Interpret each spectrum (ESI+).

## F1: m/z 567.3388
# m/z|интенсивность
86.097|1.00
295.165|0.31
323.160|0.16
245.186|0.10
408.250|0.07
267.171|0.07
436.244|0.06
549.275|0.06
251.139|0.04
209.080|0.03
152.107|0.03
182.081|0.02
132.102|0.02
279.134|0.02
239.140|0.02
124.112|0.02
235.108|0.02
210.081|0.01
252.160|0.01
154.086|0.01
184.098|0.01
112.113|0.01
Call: Fragments with one fitting formula: 86.097 C5H12N+. Commonly read as 86.097 (leucine or isoleucine immonium), though other structures fit. Formula candidates: C28H47N4O8+ 0.16. Elutes at 9.0 min.

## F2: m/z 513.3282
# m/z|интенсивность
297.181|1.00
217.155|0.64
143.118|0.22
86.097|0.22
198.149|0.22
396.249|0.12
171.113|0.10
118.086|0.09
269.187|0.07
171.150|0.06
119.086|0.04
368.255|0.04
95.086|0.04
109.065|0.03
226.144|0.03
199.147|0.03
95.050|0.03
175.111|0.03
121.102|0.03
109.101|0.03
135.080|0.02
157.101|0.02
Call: Fragments with one fitting formula: 171.150 C9H19N2O+, 143.118 C7H15N2O+, 118.086 C5H12NO2+, 86.097 C5H12N+. Commonly read as 86.097 (leucine or isoleucine immonium), though other structures fit. Formula candidates: C25H45N4O7+ 0.21. Elutes at 9.0 min.

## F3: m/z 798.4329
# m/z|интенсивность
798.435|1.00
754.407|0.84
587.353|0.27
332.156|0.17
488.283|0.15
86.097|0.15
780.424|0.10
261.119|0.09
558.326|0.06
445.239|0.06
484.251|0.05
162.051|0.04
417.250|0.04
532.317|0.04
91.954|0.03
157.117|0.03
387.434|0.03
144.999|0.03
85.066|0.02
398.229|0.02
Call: Neutral losses: H2O to 780.424. Fragments with one fitting formula: 86.097 C5H12N+. Commonly read as 86.097 (leucine or isoleucine immonium), though other structures fit. Elutes at 9.1 min.

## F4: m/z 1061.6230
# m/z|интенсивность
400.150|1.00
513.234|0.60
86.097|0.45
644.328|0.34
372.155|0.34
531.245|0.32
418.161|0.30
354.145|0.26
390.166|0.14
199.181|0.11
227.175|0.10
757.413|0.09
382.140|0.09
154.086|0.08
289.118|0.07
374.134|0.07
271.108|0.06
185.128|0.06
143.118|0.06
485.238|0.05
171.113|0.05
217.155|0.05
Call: Fragments with one fitting formula: 154.086 C8H12NO2+, 143.118 C7H15N2O+, 86.097 C5H12N+. Commonly read as 86.097 (leucine or isoleucine immonium), though other structures fit. Elutes at 9.1 min.

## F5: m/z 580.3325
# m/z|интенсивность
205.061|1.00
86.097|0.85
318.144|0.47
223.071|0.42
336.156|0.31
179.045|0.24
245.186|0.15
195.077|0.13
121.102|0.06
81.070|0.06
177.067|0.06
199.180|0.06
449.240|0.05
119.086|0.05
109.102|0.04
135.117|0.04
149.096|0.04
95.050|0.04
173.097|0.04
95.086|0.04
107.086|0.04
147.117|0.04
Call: Fragments with one fitting formula: 121.102 C9H13+, 86.097 C5H12N+, 81.070 C6H9+. Commonly read as 86.097 (leucine or isoleucine immonium), though other structures fit. Elutes at 9.3 min.

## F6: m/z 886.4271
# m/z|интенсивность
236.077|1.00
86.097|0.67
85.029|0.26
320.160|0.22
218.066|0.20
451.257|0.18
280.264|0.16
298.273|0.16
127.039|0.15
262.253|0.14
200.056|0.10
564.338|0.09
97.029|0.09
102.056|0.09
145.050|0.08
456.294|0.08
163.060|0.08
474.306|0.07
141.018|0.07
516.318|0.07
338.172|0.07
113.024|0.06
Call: Fragments with one fitting formula: 145.050 C6H9O4+, 127.039 C6H7O3+, 113.024 C5H5O3+, 102.056 C4H8NO2+, 97.029 C5H5O2+, 86.097 C5H12N+, 85.029 C4H5O2+. Commonly read as 86.097 (leucine or isoleucine immonium), though other structures fit. Elutes at 9.0 min.

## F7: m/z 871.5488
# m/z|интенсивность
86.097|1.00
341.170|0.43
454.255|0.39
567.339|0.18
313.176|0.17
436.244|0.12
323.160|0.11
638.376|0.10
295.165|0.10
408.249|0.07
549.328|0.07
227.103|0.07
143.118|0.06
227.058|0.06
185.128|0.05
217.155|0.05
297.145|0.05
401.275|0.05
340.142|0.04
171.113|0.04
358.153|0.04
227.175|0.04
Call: Fragments with one fitting formula: 143.118 C7H15N2O+, 86.097 C5H12N+. Commonly read as 86.097 (leucine or isoleucine immonium), though other structures fit. Elutes at 9.0 min.

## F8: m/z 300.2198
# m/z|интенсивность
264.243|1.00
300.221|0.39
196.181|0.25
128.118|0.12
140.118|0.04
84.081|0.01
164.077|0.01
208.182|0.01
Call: Neutral losses: HCl to 264.243. Fragments with one fitting formula: 128.118 C6H14N3+. Formula candidates: C16H31ClN3+ 0.12. Elutes at 9.0 min.

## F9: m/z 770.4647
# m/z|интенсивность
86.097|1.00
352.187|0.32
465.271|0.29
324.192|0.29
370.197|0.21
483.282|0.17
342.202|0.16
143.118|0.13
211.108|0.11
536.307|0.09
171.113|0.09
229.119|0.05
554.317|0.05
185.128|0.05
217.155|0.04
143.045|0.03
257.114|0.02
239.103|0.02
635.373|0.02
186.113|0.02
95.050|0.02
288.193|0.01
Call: Fragments with one fitting formula: 143.118 C7H15N2O+, 86.097 C5H12N+. Commonly read as 86.097 (leucine or isoleucine immonium), though other structures fit. Elutes at 8.8 min.

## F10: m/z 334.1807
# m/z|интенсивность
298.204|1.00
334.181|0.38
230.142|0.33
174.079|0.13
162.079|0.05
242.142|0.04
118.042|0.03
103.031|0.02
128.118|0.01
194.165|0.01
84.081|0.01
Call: Likely formula C17H24ClN5 ([M+H]+, ion C17H25ClN5+). Confidence 0.72. Elutes at 8.9 min.
Fragment ions: 334.181 C17H25ClN5+ precursor | 298.204 C17H24N5+ | 230.142 C11H21ClN3+ | 174.079 C7H13ClN3+ | 162.079 C6H13ClN3+

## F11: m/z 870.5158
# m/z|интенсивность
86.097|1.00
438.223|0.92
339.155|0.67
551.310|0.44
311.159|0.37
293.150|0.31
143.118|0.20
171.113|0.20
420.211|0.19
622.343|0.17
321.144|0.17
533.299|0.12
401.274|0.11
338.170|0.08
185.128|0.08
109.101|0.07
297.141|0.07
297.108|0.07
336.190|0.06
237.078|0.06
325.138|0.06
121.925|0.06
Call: Fragments with one fitting formula: 171.113 C8H15N2O2+, 143.118 C7H15N2O+, 109.101 C8H13+, 86.097 C5H12N+. Commonly read as 86.097 (leucine or isoleucine immonium), though other structures fit. Elutes at 9.1 min.

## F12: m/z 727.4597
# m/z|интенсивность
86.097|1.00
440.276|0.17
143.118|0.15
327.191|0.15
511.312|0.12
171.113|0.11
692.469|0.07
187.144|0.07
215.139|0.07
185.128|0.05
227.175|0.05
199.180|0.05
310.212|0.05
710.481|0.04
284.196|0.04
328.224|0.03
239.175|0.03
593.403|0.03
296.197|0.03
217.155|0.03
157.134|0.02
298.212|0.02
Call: Fragments with one fitting formula: 143.118 C7H15N2O+, 86.097 C5H12N+. Commonly read as 86.097 (leucine or isoleucine immonium), though other structures fit. Elutes at 8.9 min.

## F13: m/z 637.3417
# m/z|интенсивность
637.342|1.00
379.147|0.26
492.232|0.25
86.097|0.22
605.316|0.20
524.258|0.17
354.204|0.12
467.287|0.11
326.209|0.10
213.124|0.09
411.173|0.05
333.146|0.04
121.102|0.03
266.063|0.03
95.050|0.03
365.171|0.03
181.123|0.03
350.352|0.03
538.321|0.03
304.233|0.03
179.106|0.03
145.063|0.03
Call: Neutral losses: CH4O to 605.316. Fragments with one fitting formula: 121.102 C9H13+, 95.050 C6H7O+, 86.097 C5H12N+. Commonly read as 86.097 (leucine or isoleucine immonium), though other structures fit. Elutes at 8.8 min.

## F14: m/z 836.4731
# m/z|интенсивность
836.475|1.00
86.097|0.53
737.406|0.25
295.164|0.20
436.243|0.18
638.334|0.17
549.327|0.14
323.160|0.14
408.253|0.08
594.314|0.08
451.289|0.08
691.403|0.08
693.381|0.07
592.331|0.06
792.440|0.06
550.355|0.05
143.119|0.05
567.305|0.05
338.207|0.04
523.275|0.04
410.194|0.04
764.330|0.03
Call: Fragments with one fitting formula: 143.119 C7H15N2O+, 86.097 C5H12N+. Commonly read as 86.097 (leucine or isoleucine immonium), though other structures fit. Elutes at 9.0 min.

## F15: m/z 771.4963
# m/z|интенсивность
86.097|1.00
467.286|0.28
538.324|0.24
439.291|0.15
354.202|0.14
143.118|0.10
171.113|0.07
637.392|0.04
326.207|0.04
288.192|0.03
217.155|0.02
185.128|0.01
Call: Fragments with one fitting formula: 143.118 C7H15N2O+, 86.097 C5H12N+. Commonly read as 86.097 (leucine or isoleucine immonium), though other structures fit. Elutes at 9.1 min.

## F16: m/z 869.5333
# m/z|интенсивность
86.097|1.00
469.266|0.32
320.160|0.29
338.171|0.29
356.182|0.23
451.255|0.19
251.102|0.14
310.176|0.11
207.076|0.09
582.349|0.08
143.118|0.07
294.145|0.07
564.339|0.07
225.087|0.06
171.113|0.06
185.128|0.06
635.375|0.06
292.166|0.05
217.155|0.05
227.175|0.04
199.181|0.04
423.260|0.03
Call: Fragments with one fitting formula: 143.118 C7H15N2O+, 86.097 C5H12N+. Commonly read as 86.097 (leucine or isoleucine immonium), though other structures fit. Elutes at 8.8 min.

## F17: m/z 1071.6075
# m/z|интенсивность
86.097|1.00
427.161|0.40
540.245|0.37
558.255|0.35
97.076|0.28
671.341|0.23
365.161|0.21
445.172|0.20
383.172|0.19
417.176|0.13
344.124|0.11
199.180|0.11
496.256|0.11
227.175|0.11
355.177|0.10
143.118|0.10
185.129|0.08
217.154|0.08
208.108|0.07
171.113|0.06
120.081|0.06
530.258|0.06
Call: Fragments with one fitting formula: 120.081 C8H10N+, 97.076 C5H9N2+, 86.097 C5H12N+. Commonly read as 86.097 (leucine or isoleucine immonium), though other structures fit. Elutes at 8.8 min.

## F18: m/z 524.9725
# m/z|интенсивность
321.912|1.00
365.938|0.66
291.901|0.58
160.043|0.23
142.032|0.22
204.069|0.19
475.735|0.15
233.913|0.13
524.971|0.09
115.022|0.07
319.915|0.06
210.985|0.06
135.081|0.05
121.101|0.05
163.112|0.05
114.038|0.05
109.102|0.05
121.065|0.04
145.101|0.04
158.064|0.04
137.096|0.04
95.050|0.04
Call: Fragments with one fitting formula: 163.112 C11H15O+, 135.081 C9H11O+, 121.101 C9H13+. Elutes at 9.3 min.

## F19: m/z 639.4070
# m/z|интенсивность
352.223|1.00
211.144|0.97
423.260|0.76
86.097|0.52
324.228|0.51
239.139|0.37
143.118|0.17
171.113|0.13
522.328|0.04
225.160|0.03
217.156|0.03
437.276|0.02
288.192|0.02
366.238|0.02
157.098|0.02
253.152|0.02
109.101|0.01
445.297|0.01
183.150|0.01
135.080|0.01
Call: Fragments with one fitting formula: 143.118 C7H15N2O+, 86.097 C5H12N+. Commonly read as 86.097 (leucine or isoleucine immonium), though other structures fit. Formula candidates: C31H55N6O8+ 0.11. Elutes at 9.1 min.

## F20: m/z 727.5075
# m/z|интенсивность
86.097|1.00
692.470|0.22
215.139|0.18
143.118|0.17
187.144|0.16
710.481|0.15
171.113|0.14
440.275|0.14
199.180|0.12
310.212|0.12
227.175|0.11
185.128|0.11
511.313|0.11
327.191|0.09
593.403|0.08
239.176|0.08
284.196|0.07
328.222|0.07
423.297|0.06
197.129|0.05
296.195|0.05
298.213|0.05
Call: Tentative composition C35H67N8O8+. This ion alone may not settle the call. Confidence 0.89. Elutes at 8.9 min.
Fragment ions: 710.481 C35H64N7O8+ | 692.470 C35H62N7O7+ | 593.403 C30H53N6O6+ | 511.313 C25H43N4O7+ | 298.213 C15H28N3O3+ | 239.176 C13H23N2O2+ | 227.175 C12H23N2O2+ | 215.139 C10H19N2O3+ | 199.180 C11H23N2O+ | 197.129 C10H17N2O2+ | 187.144 C9H19N2O2+ | 185.128 C9H17N2O2+ | 171.113 C8H15N2O2+ | 143.118 C7H15N2O+ | 86.097 C5H12N+

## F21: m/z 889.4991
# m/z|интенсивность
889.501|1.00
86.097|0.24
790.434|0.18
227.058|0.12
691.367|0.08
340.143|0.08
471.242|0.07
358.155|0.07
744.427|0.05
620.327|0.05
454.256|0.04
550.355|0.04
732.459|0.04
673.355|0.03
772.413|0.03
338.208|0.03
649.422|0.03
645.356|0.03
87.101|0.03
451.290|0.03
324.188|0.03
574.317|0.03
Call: Fragments with one fitting formula: 86.097 C5H12N+. Commonly read as 86.097 (leucine or isoleucine immonium), though other structures fit. Elutes at 8.8 min.

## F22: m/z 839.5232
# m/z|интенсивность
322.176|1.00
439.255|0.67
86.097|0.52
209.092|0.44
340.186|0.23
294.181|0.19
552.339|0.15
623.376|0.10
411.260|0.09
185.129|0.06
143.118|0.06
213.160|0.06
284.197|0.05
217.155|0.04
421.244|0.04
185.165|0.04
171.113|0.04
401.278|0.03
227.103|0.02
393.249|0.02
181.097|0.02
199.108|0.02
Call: Fragments with one fitting formula: 143.118 C7H15N2O+, 86.097 C5H12N+. Commonly read as 86.097 (leucine or isoleucine immonium), though other structures fit. Elutes at 8.8 min.

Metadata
Source given for the study: environmental samples
Mass spectrometer: Q Exactive
Preparation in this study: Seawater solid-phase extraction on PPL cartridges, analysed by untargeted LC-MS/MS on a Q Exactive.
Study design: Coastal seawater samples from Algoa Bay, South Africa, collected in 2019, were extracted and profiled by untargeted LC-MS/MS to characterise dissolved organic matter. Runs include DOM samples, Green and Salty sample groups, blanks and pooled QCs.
Material: coastal sea water DOM
Extract: PPL solid-phase extraction
Study: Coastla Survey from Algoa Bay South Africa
